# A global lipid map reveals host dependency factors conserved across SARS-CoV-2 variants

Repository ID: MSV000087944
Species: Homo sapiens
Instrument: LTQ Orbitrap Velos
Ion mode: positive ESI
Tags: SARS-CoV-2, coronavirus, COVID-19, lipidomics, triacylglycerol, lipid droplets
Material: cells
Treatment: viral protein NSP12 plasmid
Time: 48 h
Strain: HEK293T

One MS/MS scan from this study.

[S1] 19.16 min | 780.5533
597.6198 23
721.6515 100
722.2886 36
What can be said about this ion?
Composition C42H80NNaO8P+; not identified further. This scan alone may not settle the call. Much of the strong signal is not assigned to this ion.
